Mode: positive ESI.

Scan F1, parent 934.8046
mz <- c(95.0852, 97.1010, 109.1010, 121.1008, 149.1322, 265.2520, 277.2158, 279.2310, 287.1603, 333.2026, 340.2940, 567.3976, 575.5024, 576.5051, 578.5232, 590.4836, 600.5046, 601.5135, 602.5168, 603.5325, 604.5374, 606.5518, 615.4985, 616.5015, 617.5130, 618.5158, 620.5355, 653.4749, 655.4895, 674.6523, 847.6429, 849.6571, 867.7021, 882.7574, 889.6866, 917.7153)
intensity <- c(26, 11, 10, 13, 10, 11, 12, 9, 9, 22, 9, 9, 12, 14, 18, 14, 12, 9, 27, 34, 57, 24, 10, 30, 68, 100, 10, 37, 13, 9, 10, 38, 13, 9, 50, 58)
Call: Ion formula probably C57H108NO8+. This scan alone may not settle the call. Eluted at 616 s. Collision energy 35.

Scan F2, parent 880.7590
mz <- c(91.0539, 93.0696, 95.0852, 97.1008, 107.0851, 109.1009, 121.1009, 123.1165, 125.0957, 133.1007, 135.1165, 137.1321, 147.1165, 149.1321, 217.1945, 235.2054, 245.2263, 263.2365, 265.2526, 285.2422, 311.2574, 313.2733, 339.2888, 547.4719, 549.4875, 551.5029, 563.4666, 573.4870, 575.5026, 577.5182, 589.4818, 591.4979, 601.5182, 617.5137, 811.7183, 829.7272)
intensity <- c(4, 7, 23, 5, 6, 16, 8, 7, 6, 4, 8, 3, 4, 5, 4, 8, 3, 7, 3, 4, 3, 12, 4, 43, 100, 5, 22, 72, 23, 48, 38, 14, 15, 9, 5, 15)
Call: Likely formula C53H98O8 ([M+NH4]+, ion C53H102NO8+). Likely class: Glycerolipids. Eluted at 619 s. Collision energy 35.
Peaks:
- m/z 93.0696 C7H9+
- m/z 95.0852 C7H11+
- m/z 97.1008 C7H13+
- m/z 107.0851 C8H11+
- m/z 109.1009 C8H13+
- m/z 121.1009 C9H13+
- m/z 123.1165 C9H15+
- m/z 125.0957 C8H13O+
- m/z 135.1165 C10H15+
- m/z 149.1321 C11H17+
- m/z 235.2054 C16H27O+
- m/z 263.2365 C18H31O+
- m/z 313.2733 C19H37O3+
- m/z 339.2888 C21H39O3+
- m/z 547.4719 C35H63O4+
- m/z 549.4875 C35H65O4+
- m/z 551.5029 C35H67O4+
- m/z 563.4666 C35H63O5+
- m/z 575.5026 C37H67O4+
- m/z 577.5182 C37H69O4+
- m/z 591.4979 C37H67O5+

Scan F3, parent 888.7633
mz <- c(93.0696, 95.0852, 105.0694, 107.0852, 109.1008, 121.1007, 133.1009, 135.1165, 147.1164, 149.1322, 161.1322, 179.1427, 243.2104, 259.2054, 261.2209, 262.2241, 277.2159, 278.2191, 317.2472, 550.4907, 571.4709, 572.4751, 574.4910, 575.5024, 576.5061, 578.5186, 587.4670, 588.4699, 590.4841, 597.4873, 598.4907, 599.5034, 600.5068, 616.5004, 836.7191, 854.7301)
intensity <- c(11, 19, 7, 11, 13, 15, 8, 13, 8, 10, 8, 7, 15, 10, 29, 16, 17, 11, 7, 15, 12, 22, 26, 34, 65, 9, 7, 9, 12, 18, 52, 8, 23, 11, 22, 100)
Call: Ion formula probably C55H102NO7+. Eluted at 616 s. Collision energy 35.
Peaks:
- m/z 93.0696 C7H9+
- m/z 95.0852 C7H11+
- m/z 105.0694 C8H9+
- m/z 107.0852 C8H11+
- m/z 109.1008 C8H13+
- m/z 121.1007 C9H13+
- m/z 135.1165 C10H15+
- m/z 147.1164 C11H15+
- m/z 149.1322 C11H17+
- m/z 161.1322 C12H17+
- m/z 179.1427 C12H19O+
- m/z 243.2104 C18H27+
- m/z 259.2054 C18H27O+
- m/z 261.2209 C18H29O+
- m/z 277.2159 C18H29O2+
- m/z 317.2472 C21H33O2+
- m/z 571.4709 C37H63O4+
- m/z 575.5024 C37H67O4+
- m/z 587.4670 C37H63O5+
- m/z 599.5034 C39H67O4+
- m/z 854.7301 C55H98O6+•

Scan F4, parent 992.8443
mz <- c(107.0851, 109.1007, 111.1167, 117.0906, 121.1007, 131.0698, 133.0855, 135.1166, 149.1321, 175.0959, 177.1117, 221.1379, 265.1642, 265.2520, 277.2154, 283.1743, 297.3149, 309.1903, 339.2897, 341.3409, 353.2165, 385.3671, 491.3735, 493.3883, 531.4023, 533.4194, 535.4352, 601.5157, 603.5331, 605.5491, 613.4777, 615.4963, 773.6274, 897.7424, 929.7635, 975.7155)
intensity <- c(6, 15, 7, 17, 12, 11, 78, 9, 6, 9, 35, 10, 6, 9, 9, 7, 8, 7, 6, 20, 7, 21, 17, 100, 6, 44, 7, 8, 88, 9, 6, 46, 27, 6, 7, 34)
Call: Fragments with one fitting formula: 149.1321 C11H17+, 135.1166 C10H15+, 131.0698 C6H11O3+, 121.1007 C9H13+, 117.0906 C6H13O2+, 111.1167 C8H15+, 109.1007 C8H13+, 107.0851 C8H11+. Formula: undetermined. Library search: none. The spectrum may be mixed. Eluted at 615 s. Collision energy 35.

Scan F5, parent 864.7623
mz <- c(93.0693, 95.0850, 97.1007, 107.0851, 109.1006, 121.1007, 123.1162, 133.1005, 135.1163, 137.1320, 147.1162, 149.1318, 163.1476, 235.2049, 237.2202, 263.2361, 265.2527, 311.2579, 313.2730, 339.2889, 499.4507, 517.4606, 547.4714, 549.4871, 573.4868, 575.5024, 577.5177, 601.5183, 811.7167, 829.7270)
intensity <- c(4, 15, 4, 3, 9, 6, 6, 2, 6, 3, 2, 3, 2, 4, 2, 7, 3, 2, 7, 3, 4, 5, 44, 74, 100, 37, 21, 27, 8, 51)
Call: The ion is C53H102NO7+. Likely class: Glycerolipids. Eluted at 618 s. Collision energy 35.
Peaks:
- m/z 95.0850 C7H11+
- m/z 97.1007 C7H13+
- m/z 109.1006 C8H13+
- m/z 121.1007 C9H13+
- m/z 123.1162 C9H15+
- m/z 135.1163 C10H15+
- m/z 263.2361 C18H31O+
- m/z 313.2730 C19H37O3+
- m/z 517.4606 C34H61O3+
- m/z 547.4714 C35H63O4+
- m/z 549.4871 C35H65O4+
- m/z 575.5024 C37H67O4+
- m/z 577.5177 C37H69O4+
- m/z 811.7167 C53H95O5+ loss of 2 H2O + NH3
- m/z 829.7270 C53H97O6+ loss of H2O + NH3

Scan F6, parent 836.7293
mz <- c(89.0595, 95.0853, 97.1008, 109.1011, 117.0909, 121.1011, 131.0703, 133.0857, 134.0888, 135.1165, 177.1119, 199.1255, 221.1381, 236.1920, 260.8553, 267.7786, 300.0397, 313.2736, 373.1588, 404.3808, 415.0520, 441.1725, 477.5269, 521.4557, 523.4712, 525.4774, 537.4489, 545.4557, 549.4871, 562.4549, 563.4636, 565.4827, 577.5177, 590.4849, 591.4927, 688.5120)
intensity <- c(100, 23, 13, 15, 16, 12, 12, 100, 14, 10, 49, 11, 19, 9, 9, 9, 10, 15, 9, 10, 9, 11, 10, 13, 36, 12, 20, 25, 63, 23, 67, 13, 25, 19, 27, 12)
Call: Ion formula probably C51H98NO7+. The spectrum may be mixed. Eluted at 618 s. Collision energy 35.
Peaks:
- m/z 95.0853 C7H11+
- m/z 97.1008 C7H13+
- m/z 109.1011 C8H13+
- m/z 117.0909 C6H13O2+
- m/z 121.1011 C9H13+
- m/z 131.0703 C6H11O3+
- m/z 135.1165 C10H15+
- m/z 313.2736 C19H37O3+
- m/z 521.4557 C33H61O4+
- m/z 523.4712 C33H63O4+
- m/z 537.4489 C33H61O5+
- m/z 549.4871 C35H65O4+
- m/z 563.4636 C35H63O5+
- m/z 565.4827 C35H65O5+
- m/z 577.5177 C37H69O4+

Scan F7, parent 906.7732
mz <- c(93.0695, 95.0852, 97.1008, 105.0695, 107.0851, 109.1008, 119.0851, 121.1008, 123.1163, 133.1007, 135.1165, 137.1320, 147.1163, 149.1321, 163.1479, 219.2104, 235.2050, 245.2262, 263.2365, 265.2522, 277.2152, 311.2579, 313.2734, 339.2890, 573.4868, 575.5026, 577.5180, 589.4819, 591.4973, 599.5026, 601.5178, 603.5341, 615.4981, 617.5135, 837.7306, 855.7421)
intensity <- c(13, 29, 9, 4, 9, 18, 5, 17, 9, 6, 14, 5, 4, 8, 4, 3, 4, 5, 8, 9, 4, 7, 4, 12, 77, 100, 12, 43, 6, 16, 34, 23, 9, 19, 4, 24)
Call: Ion formula probably C55H104NO8+. Eluted at 617 s. Collision energy 35.
Peaks:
- m/z 93.0695 C7H9+
- m/z 95.0852 C7H11+
- m/z 97.1008 C7H13+
- m/z 105.0695 C8H9+
- m/z 107.0851 C8H11+
- m/z 109.1008 C8H13+
- m/z 119.0851 C9H11+
- m/z 121.1008 C9H13+
- m/z 123.1163 C9H15+
- m/z 135.1165 C10H15+
- m/z 137.1320 C10H17+
- m/z 149.1321 C11H17+
- m/z 163.1479 C12H19+
- m/z 235.2050 C16H27O+
- m/z 245.2262 C18H29+
- m/z 263.2365 C18H31O+
- m/z 265.2522 C18H33O+
- m/z 311.2579 C19H35O3+
- m/z 313.2734 C19H37O3+
- m/z 339.2890 C21H39O3+
- m/z 573.4868 C37H65O4+
- m/z 575.5026 C37H67O4+
- m/z 577.5180 C37H69O4+
- m/z 589.4819 C37H65O5+
- m/z 591.4973 C37H67O5+
- m/z 601.5178 C39H69O4+
- m/z 603.5341 C39H71O4+
- m/z 617.5135 C39H69O5+

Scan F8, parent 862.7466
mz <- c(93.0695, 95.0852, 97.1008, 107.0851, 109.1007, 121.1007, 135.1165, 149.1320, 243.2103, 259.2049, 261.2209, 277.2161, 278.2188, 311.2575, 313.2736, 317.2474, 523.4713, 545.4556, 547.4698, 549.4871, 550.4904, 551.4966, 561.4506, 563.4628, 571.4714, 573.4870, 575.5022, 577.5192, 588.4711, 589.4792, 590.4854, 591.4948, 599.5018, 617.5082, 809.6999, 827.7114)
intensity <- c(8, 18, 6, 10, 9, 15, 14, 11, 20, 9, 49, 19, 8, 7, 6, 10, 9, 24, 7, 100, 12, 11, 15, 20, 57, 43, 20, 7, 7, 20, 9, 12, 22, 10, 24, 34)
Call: Likely formula C53H96O7 ([M+NH4]+, ion C53H100NO7+). Likely class: Glycerolipids. Eluted at 615 s. Collision energy 35.
Peaks:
- m/z 93.0695 C7H9+
- m/z 95.0852 C7H11+
- m/z 97.1008 C7H13+
- m/z 107.0851 C8H11+
- m/z 109.1007 C8H13+
- m/z 121.1007 C9H13+
- m/z 135.1165 C10H15+
- m/z 149.1320 C11H17+
- m/z 243.2103 C18H27+
- m/z 259.2049 C18H27O+
- m/z 261.2209 C18H29O+
- m/z 277.2161 C18H29O2+
- m/z 311.2575 C19H35O3+
- m/z 313.2736 C19H37O3+
- m/z 317.2474 C21H33O2+
- m/z 523.4713 C33H63O4+
- m/z 545.4556 C35H61O4+
- m/z 547.4698 C35H63O4+
- m/z 549.4871 C35H65O4+
- m/z 561.4506 C35H61O5+
- m/z 573.4870 C37H65O4+
- m/z 575.5022 C37H67O4+
- m/z 577.5192 C37H69O4+
- m/z 589.4792 C37H65O5+
- m/z 591.4948 C37H67O5+
- m/z 809.6999 C53H93O5+ loss of 2 H2O + NH3
- m/z 827.7114 C53H95O6+ loss of H2O + NH3

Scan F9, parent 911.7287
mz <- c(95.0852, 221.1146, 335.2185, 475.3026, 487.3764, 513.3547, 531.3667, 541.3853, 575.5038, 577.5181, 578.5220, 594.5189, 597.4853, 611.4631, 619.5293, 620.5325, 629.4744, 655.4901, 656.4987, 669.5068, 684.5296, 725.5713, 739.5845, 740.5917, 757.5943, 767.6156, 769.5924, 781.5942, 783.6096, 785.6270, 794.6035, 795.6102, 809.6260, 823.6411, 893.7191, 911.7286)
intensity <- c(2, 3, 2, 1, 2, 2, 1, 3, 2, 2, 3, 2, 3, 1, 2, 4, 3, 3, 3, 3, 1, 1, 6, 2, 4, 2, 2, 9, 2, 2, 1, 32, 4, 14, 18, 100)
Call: Ion formula probably C55H100NaO8+. Eluted at 617 s. Collision energy 35.
Peaks:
- m/z 95.0852 C7H11+
- m/z 221.1146 C11H18NaO3+
- m/z 335.2185 C18H32NaO4+
- m/z 513.3547 C30H50NaO5+
- m/z 541.3853 C32H54NaO5+
- m/z 575.5038 C37H67O4+
- m/z 577.5181 C37H69O4+
- m/z 611.4631 C37H64NaO5+
- m/z 619.5293 C39H71O5+
- m/z 655.4901 C39H68NaO6+
- m/z 669.5068 C40H70NaO6+
- m/z 739.5845 C45H80NaO6+ loss of C10H20O2
- m/z 767.6156 C47H84NaO6+ loss of C8H16O2
- m/z 769.5924 C46H82NaO7+ loss of C9H18O
- m/z 781.5942 C47H82NaO7+ loss of C8H18O
- m/z 783.6096 C47H84NaO7+ loss of C8H16O
- m/z 795.6102 C48H84NaO7+ loss of C7H16O
- m/z 809.6260 C49H86NaO7+ loss of C6H14O
- m/z 823.6411 C50H88NaO7+ loss of C5H12O
- m/z 893.7191 C55H98NaO7+ loss of H2O
- m/z 911.7286 C55H100NaO8+ (precursor)

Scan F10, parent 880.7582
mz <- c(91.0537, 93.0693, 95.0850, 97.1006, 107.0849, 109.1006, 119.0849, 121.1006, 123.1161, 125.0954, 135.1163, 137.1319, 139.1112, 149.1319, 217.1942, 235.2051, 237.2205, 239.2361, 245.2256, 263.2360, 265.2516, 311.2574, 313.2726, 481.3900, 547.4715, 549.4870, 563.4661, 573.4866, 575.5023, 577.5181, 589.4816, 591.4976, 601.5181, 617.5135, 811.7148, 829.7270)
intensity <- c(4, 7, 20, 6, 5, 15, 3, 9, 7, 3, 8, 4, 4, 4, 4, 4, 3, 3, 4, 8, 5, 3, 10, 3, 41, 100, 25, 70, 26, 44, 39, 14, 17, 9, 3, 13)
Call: Likely formula C53H98O8 ([M+NH4]+, ion C53H102NO8+). Likely class: Glycerolipids. Eluted at 616 s. Collision energy 35.
Peaks:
- m/z 91.0537 C7H7+
- m/z 93.0693 C7H9+
- m/z 95.0850 C7H11+
- m/z 97.1006 C7H13+
- m/z 107.0849 C8H11+
- m/z 109.1006 C8H13+
- m/z 121.1006 C9H13+
- m/z 123.1161 C9H15+
- m/z 135.1163 C10H15+
- m/z 149.1319 C11H17+
- m/z 235.2051 C16H27O+
- m/z 263.2360 C18H31O+
- m/z 265.2516 C18H33O+
- m/z 313.2726 C19H37O3+
- m/z 547.4715 C35H63O4+
- m/z 549.4870 C35H65O4+
- m/z 563.4661 C35H63O5+
- m/z 575.5023 C37H67O4+
- m/z 577.5181 C37H69O4+
- m/z 591.4976 C37H67O5+

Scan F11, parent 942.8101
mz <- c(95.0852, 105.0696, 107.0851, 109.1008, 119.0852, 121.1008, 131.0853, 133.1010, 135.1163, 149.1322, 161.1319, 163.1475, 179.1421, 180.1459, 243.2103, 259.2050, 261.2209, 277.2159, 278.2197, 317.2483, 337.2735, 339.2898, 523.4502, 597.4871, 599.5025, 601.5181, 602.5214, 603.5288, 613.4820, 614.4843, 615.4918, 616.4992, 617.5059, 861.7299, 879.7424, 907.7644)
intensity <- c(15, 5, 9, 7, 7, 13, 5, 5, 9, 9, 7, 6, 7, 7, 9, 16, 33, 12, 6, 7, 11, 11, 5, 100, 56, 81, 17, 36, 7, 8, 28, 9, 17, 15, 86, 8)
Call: Likely formula C59H104O7 ([M+NH4]+, ion C59H108NO7+). This scan alone may not settle the call. Eluted at 619 s. Collision energy 35.
Peaks:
- m/z 95.0852 C7H11+
- m/z 105.0696 C8H9+
- m/z 107.0851 C8H11+
- m/z 109.1008 C8H13+
- m/z 119.0852 C9H11+
- m/z 121.1008 C9H13+
- m/z 131.0853 C10H11+
- m/z 135.1163 C10H15+
- m/z 149.1322 C11H17+
- m/z 161.1319 C12H17+
- m/z 163.1475 C12H19+
- m/z 179.1421 C12H19O+
- m/z 243.2103 C18H27+
- m/z 259.2050 C18H27O+
- m/z 261.2209 C18H29O+
- m/z 277.2159 C18H29O2+
- m/z 337.2735 C21H37O3+
- m/z 339.2898 C21H39O3+
- m/z 523.4502 C36H59O2+
- m/z 597.4871 C39H65O4+
- m/z 599.5025 C39H67O4+
- m/z 601.5181 C39H69O4+
- m/z 613.4820 C39H65O5+
- m/z 861.7299 C57H97O5+ loss of C2H11NO2
- m/z 879.7424 C57H99O6+ loss of C2H9NO

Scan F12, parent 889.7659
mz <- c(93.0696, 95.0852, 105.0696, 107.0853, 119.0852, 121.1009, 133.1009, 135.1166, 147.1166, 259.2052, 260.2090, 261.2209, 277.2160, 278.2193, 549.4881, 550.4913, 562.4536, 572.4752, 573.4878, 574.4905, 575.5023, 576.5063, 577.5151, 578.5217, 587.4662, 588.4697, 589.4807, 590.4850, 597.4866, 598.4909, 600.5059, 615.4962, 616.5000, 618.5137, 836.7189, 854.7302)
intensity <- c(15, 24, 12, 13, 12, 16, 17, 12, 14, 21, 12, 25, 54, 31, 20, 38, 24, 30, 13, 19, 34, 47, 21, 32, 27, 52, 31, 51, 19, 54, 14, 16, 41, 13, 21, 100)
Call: Ion formula probably C55H102NO7+. What was isolated is the M+1 isotope of that ion. Eluted at 619 s. Collision energy 35.

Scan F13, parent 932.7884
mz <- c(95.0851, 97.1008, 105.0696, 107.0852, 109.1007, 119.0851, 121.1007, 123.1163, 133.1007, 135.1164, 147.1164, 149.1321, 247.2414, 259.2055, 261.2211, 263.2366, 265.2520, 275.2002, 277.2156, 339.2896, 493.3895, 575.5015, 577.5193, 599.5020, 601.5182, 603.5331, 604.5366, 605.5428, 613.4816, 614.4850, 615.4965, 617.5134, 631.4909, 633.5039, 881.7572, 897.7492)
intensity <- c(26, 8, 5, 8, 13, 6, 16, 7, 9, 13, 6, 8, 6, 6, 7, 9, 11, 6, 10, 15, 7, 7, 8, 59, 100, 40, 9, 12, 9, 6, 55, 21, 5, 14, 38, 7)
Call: Likely formula C57H102O8 ([M+NH4]+, ion C57H106NO8+). Likely class: Glycerolipids. Eluted at 616 s. Collision energy 35.
Peaks:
- m/z 95.0851 C7H11+
- m/z 97.1008 C7H13+
- m/z 105.0696 C8H9+
- m/z 107.0852 C8H11+
- m/z 109.1007 C8H13+
- m/z 119.0851 C9H11+
- m/z 121.1007 C9H13+
- m/z 123.1163 C9H15+
- m/z 135.1164 C10H15+
- m/z 147.1164 C11H15+
- m/z 149.1321 C11H17+
- m/z 247.2414 C18H31+
- m/z 259.2055 C18H27O+
- m/z 261.2211 C18H29O+
- m/z 263.2366 C18H31O+
- m/z 265.2520 C18H33O+
- m/z 275.2002 C18H27O2+
- m/z 277.2156 C18H29O2+
- m/z 339.2896 C21H39O3+
- m/z 493.3895 C30H53O5+
- m/z 575.5015 C37H67O4+
- m/z 577.5193 C37H69O4+
- m/z 599.5020 C39H67O4+
- m/z 601.5182 C39H69O4+
- m/z 603.5331 C39H71O4+
- m/z 615.4965 C39H67O5+
- m/z 617.5134 C39H69O5+
- m/z 631.4909 C39H67O6+
- m/z 897.7492 C57H101O7+ loss of H2O + NH3

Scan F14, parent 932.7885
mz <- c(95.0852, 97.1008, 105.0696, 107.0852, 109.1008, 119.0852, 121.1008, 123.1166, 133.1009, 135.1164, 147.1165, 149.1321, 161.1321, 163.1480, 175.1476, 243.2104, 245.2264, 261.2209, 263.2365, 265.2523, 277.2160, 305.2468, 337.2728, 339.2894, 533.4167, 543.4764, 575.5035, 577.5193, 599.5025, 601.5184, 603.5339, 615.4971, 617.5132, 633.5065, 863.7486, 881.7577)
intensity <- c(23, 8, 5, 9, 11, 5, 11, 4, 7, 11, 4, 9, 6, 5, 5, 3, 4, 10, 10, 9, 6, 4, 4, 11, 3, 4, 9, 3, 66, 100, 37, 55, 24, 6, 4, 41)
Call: Likely formula C57H102O8 ([M+NH4]+, ion C57H106NO8+). Likely class: Glycerolipids. Eluted at 619 s. Collision energy 35.
Peaks:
- m/z 95.0852 C7H11+
- m/z 97.1008 C7H13+
- m/z 105.0696 C8H9+
- m/z 107.0852 C8H11+
- m/z 109.1008 C8H13+
- m/z 119.0852 C9H11+
- m/z 121.1008 C9H13+
- m/z 123.1166 C9H15+
- m/z 135.1164 C10H15+
- m/z 147.1165 C11H15+
- m/z 149.1321 C11H17+
- m/z 161.1321 C12H17+
- m/z 163.1480 C12H19+
- m/z 175.1476 C13H19+
- m/z 261.2209 C18H29O+
- m/z 263.2365 C18H31O+
- m/z 265.2523 C18H33O+
- m/z 277.2160 C18H29O2+
- m/z 337.2728 C21H37O3+
- m/z 339.2894 C21H39O3+
- m/z 575.5035 C37H67O4+
- m/z 599.5025 C39H67O4+
- m/z 601.5184 C39H69O4+
- m/z 603.5339 C39H71O4+
- m/z 615.4971 C39H67O5+
- m/z 617.5132 C39H69O5+
- m/z 633.5065 C39H69O6+

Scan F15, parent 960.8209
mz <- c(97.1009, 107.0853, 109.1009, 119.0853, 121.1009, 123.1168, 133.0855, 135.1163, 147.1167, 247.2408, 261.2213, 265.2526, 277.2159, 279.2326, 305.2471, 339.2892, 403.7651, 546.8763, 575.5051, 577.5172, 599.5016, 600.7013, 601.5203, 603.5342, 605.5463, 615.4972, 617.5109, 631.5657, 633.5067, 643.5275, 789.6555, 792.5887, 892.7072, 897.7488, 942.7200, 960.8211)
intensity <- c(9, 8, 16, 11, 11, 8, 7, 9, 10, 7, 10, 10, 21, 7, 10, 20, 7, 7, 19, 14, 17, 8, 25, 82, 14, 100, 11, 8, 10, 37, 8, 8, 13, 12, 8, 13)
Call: Ion formula probably C59H110NO8+. Eluted at 619 s. Collision energy 35.
Peaks:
- m/z 97.1009 C7H13+
- m/z 107.0853 C8H11+
- m/z 109.1009 C8H13+
- m/z 119.0853 C9H11+
- m/z 121.1009 C9H13+
- m/z 123.1168 C9H15+
- m/z 135.1163 C10H15+
- m/z 147.1167 C11H15+
- m/z 247.2408 C18H31+
- m/z 261.2213 C18H29O+
- m/z 265.2526 C18H33O+
- m/z 277.2159 C18H29O2+
- m/z 305.2471 C20H33O2+
- m/z 339.2892 C21H39O3+
- m/z 577.5172 C37H69O4+
- m/z 599.5016 C39H67O4+
- m/z 601.5203 C39H69O4+
- m/z 603.5342 C39H71O4+
- m/z 615.4972 C39H67O5+
- m/z 617.5109 C39H69O5+
- m/z 631.5657 C41H75O4+
- m/z 633.5067 C39H69O6+
- m/z 643.5275 C41H71O5+
- m/z 789.6555 C49H89O7+ loss of C10H21NO
- m/z 897.7488 C57H101O7+ loss of C2H9NO
- m/z 960.8211 C59H110NO8+ (precursor)

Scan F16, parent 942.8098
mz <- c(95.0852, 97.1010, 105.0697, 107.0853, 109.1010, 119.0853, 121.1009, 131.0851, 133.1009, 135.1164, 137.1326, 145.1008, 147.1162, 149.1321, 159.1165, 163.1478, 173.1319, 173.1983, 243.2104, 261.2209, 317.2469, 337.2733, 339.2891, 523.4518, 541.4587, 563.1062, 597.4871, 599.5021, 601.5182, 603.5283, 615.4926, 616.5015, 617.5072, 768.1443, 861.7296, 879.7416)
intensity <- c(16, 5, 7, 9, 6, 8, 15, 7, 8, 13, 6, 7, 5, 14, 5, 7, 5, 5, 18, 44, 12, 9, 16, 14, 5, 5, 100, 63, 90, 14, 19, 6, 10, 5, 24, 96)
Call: Likely formula C59H104O7 ([M+NH4]+, ion C59H108NO7+). Eluted at 615 s. Collision energy 35.
Peaks:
- m/z 95.0852 C7H11+
- m/z 97.1010 C7H13+
- m/z 105.0697 C8H9+
- m/z 107.0853 C8H11+
- m/z 109.1010 C8H13+
- m/z 119.0853 C9H11+
- m/z 121.1009 C9H13+
- m/z 131.0851 C10H11+
- m/z 135.1164 C10H15+
- m/z 137.1326 C10H17+
- m/z 145.1008 C11H13+
- m/z 147.1162 C11H15+
- m/z 149.1321 C11H17+
- m/z 159.1165 C12H15+
- m/z 163.1478 C12H19+
- m/z 173.1319 C13H17+
- m/z 243.2104 C18H27+
- m/z 261.2209 C18H29O+
- m/z 317.2469 C21H33O2+
- m/z 337.2733 C21H37O3+
- m/z 339.2891 C21H39O3+
- m/z 523.4518 C36H59O2+
- m/z 541.4587 C36H61O3+
- m/z 597.4871 C39H65O4+
- m/z 599.5021 C39H67O4+
- m/z 601.5182 C39H69O4+
- m/z 861.7296 C57H97O5+ loss of C2H11NO2
- m/z 879.7416 C57H99O6+ loss of C2H9NO

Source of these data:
MS platform: Obitrap ID-X Tribrid
Sample metadata: method: reversed-phase C18, positive ESI, lipidomics; run type: pooled QC; material: Bone
Title: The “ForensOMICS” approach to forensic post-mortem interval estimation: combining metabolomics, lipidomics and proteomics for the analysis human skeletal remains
